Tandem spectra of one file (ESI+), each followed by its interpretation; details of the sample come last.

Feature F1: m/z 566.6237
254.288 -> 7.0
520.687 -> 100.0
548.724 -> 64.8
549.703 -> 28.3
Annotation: Reads as inorganic or metal-containing ion. Eluted at 70.7 min.

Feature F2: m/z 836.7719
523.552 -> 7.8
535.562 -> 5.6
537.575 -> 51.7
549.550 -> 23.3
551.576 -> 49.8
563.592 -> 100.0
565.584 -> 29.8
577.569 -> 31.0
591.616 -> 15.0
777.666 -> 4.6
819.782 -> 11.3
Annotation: Ion formula probably C52H102NO6+. Eluted at 70.9 min.

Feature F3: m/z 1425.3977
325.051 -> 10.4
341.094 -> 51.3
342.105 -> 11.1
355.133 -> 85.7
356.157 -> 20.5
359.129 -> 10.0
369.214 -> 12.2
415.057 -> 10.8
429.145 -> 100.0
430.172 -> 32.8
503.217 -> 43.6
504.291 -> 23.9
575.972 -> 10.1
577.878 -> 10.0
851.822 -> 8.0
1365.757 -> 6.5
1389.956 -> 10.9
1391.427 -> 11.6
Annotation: Reads as siloxane background ion. This scan alone may not settle the call. Eluted at 71.0 min.

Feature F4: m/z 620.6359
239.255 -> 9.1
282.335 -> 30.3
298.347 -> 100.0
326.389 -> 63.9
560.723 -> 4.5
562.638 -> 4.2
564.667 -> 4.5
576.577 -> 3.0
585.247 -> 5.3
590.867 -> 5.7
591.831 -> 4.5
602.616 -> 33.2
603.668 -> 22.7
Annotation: Ion formula probably C41H82NO2+. Eluted at 71.0 min.

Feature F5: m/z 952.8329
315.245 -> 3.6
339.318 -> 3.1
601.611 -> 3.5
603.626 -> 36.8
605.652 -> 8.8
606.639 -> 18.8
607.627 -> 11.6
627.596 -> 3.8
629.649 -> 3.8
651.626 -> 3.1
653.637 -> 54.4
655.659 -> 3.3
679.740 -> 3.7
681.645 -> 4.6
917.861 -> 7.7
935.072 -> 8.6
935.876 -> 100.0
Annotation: Ion formula C61H110NO6+; adduct and structure open. This scan alone may not settle the call. Eluted at 71.2 min.

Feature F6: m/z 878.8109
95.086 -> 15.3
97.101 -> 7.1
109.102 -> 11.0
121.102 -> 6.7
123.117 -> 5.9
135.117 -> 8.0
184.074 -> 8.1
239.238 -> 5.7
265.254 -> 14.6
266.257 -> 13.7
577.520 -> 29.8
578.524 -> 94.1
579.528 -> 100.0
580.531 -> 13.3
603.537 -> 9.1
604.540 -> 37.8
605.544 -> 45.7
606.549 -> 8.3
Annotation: Ion formula probably C55H106NO6+. What was isolated is the M+2 isotope of that ion. Eluted at 71.3 min.

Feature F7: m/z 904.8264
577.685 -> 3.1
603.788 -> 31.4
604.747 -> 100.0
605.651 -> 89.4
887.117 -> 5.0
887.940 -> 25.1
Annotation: Ion formula probably C57H108NO6+. What was isolated is the M+2 isotope of that ion. Eluted at 71.4 min.

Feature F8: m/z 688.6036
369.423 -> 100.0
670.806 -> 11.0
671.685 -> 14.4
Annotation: Ion formula probably C47H78NO2+. This scan alone may not settle the call. Some main peaks are unassigned, so the spectrum may be mixed. Eluted at 71.5 min.

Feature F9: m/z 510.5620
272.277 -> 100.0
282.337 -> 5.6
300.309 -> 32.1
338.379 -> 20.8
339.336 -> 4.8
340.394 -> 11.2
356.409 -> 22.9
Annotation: Ion formula probably C34H72NO+. Some main peaks are unassigned, so the spectrum may be mixed. Eluted at 71.6 min.

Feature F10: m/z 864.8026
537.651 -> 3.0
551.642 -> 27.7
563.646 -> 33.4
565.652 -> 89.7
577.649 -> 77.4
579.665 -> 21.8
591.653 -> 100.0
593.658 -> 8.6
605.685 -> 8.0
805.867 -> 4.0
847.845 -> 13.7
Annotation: Ion formula probably C54H106NO6+. This scan alone may not settle the call. Eluted at 71.7 min.

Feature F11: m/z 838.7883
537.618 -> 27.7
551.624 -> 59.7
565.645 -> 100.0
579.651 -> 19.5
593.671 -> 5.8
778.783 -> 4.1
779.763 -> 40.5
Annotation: Ion formula probably C52H104NO6+. This scan alone may not settle the call. Eluted at 71.7 min.

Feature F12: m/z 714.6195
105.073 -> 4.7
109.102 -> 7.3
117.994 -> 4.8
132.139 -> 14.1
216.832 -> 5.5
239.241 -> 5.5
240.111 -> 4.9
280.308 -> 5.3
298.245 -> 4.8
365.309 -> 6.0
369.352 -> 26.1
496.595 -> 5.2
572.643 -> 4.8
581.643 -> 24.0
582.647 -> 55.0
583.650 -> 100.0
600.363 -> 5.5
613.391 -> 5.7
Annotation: Ion formula probably C49H80NO2+. Some main peaks are unassigned, so the spectrum may be mixed. Eluted at 71.8 min.

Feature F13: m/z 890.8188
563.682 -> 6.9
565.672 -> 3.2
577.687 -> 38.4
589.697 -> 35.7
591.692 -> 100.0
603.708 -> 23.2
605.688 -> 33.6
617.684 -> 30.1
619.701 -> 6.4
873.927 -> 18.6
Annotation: Ion formula probably C56H108NO6+. This scan alone may not settle the call. Eluted at 71.8 min.

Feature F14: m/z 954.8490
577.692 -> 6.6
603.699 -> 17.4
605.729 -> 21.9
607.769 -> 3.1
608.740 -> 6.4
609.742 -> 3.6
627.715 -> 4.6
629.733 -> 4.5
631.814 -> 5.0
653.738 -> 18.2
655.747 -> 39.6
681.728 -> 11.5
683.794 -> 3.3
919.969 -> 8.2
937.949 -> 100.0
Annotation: Ion formula probably C61H112NO6+. This scan alone may not settle the call. Eluted at 71.8 min.

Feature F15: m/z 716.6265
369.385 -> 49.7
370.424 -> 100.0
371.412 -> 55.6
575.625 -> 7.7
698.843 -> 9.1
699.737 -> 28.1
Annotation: Ion formula probably C49H80NO2+. What was isolated is the M+2 isotope of that ion. Eluted at 71.9 min.

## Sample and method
Organism: Homo sapiens
Instrument: LTQ Orbitrap Velos
Study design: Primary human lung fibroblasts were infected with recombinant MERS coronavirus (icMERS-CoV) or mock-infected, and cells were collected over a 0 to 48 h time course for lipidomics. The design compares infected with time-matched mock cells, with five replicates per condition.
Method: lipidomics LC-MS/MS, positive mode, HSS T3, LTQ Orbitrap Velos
Treatment: icMERS-CoV infection
Time: 48 h
Material: primary lung fibroblasts
Dataset: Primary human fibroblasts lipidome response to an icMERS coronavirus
